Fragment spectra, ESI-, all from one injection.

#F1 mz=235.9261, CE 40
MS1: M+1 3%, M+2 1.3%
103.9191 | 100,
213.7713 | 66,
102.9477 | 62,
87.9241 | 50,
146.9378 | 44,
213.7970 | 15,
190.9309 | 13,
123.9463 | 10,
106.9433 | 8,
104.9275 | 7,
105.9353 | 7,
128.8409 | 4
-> Reads as inorganic or metal-containing ion. Retention 4.4 min.

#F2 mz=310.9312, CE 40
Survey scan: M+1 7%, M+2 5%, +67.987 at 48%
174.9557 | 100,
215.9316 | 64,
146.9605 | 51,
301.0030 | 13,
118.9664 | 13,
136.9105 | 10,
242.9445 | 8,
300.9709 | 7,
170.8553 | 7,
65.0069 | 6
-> Reads as inorganic or metal-containing ion. Retention 4.4 min.

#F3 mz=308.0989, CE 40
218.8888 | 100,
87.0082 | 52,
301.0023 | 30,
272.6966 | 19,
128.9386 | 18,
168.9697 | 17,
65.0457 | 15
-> Tentative composition C11H18NO9-. Much of the strong signal is not assigned to this ion. The spectrum may be mixed. Retention 4.4 min.

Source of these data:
Sample origin: Triticum aestivum
Instrument: Thermo Q Exactive HF-X Orbitrap
Material: grain
Method: negative polarity, C18
Strain: Zhengmai 7698
Extract: 80% methanol
Run details: sample source: wheat grains; cultivar: ZM7698
Title: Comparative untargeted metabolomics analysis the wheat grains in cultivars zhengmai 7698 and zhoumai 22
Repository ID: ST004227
